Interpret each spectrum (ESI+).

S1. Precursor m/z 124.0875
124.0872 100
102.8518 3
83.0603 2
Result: The ion is C6H10N3+. This scan alone may not settle the call. tR 14.5 min.

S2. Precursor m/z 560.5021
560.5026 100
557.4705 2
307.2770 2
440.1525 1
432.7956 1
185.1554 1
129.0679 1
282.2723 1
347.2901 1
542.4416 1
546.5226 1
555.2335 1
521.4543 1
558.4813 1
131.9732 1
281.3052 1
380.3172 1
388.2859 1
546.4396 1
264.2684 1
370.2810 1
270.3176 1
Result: Tentative composition C36H66NO3+. This scan alone may not settle the call. tR 13.8 min.

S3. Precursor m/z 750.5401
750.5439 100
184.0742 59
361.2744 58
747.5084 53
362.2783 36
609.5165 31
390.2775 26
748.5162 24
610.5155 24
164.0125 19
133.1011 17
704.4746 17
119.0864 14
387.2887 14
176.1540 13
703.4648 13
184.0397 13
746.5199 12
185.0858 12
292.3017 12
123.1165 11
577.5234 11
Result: Tentative composition C43H77NO7P+. This scan alone may not settle the call. (p = 0.79). tR 14.5 min.
Fragment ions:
- 119.0864 = C9H11+
- 123.1165 = C9H15+
- 133.1011 = C10H13+
- 184.0742 = C5H15NO4P+
- 292.3017 = C20H38N+
- 361.2744 = C23H37O3+
- 387.2887 = C25H39O3+
- 577.5234 = C37H69O4+ (loss of C6H8NO3P)
- 750.5439 = C43H77NO7P+ (precursor)

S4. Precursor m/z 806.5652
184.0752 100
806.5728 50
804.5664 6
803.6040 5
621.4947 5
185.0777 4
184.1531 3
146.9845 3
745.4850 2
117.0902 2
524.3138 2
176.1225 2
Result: Ion C46H81NO8P+, likely [M+H]+ of C46H80NO8P; structure open. Class: Glycerophospholipids. (p = 0.75). tR 14.0 min.

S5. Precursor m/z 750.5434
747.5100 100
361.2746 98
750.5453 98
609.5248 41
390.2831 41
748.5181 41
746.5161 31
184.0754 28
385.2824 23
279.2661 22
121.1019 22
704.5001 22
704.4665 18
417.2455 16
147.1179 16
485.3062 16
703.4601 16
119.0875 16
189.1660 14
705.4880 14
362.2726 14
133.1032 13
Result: The ion is C43H77NO7P+. Class: Glycerophospholipids. (p = 0.99). tR 13.9 min.
Fragment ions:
- 119.0875 = C9H11+
- 121.1019 = C9H13+
- 133.1032 = C10H13+
- 147.1179 = C11H15+
- 189.1660 = C14H21+
- 361.2746 = C23H37O3+
- 362.2726 = C22H36NO3+
- 417.2455 = C21H38O6P+
- 485.3062 = C26H46O6P+
- 704.5001 = C41H71NO6P+ (loss of C2H6O)
- 705.4880 = C41H70O7P+ (loss of C2H7N)
- 750.5453 = C43H77NO7P+ (precursor)

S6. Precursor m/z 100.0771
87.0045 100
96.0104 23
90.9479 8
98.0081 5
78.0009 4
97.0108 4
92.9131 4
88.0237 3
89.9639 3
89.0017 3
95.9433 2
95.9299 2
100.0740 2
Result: Tentative composition C5H10NO+. Much of the strong signal is not assigned to this ion. tR 15.0 min.

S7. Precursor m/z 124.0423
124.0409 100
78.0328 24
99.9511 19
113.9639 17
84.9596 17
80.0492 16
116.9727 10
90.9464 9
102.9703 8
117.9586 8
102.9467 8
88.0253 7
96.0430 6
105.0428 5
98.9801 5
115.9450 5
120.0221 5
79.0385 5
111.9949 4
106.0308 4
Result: Likely inorganic or metal-containing ion. (p = 0.80). tR 15.0 min.

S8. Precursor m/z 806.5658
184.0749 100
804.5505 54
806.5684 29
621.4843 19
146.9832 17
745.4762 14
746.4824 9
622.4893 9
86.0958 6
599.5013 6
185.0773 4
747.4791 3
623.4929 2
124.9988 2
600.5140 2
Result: Ion C46H81NO8P+, likely [M+H]+ of C46H80NO8P; structure open. Class: Glycerophospholipids. This scan alone may not settle the call. (p = 0.86). tR 14.6 min.
Fragment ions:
- 86.0958 = C5H12N+
- 621.4843 = C34H70O7P+ (loss of C12H11NO)
- 806.5684 = C46H81NO8P+ (precursor)

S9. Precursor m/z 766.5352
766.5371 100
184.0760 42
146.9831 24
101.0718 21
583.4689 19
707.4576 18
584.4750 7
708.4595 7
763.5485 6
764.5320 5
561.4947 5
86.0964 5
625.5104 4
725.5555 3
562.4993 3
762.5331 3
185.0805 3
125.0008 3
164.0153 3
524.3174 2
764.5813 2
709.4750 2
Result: Tentative composition C41H78NNaO8P+. (p = 0.58). tR 14.7 min.
Fragment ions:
- 86.0964 = C5H12N+
- 146.9831 = C2H5NaO4P+
- 709.4750 = C38H71NaO8P+ (loss of C3H7N)
- 766.5371 = C41H78NNaO8P+ (precursor)

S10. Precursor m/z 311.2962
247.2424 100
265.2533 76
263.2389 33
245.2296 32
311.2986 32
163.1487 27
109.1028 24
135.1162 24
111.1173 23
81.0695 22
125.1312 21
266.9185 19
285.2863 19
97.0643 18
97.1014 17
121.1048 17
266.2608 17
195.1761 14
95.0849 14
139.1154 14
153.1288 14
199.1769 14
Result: Likely the lipid FA 18:1 ethyl ester (C20H38O2, [M+H]+). (p = 0.87). tR 15.0 min.
Fragment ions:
- 81.0695 = C6H9+
- 95.0849 = C7H11+
- 97.0643 = C6H9O+
- 97.1014 = C7H13+
- 109.1028 = C8H13+
- 111.1173 = C8H15+
- 135.1162 = C10H15+ (loss of C10H24O2)
- 153.1288 = C10H17O+ (loss of C10H22O)
- 163.1487 = C12H19+ (loss of C8H20O2)
- 195.1761 = C13H23O+ (loss of C7H16O)
- 245.2296 = C18H29+ (loss of C2H10O2)
- 247.2424 = C18H31+ (loss of C2H8O2)
- 263.2389 = C18H31O+ (loss of C2H8O)
- 265.2533 = C18H33O+ (loss of C2H6O)
- 311.2986 = C20H39O2+ (precursor)

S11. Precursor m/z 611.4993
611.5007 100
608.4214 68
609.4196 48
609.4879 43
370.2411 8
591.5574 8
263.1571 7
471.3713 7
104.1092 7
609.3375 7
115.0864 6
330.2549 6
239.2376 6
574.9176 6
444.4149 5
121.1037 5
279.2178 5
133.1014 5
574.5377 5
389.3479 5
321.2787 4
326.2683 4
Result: Low-mass fragments fit 121.1037 C9H13+, 115.0864 C5H11N2O+, 104.1092 C5H14NO+. tR 13.7 min.

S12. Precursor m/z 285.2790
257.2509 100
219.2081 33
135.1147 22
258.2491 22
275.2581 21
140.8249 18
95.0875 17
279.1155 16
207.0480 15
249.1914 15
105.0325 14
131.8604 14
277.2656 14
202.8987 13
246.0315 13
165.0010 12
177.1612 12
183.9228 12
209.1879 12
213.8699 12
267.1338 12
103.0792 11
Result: Tentatively ethyl hexadecanoate, CCCCCCCCCCCCCCCC(=O)OCC or a related isomer (C18H36O2, [M+H]+). Much of the strong signal is not assigned to this ion. tR 15.0 min.

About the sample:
Organism: Mus musculus
Mass spectrometer: maXis
Preparation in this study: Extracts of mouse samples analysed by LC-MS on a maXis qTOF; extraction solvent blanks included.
Sample metadata: genotype: Cd8a knockout; model: MUP-uPA
Project: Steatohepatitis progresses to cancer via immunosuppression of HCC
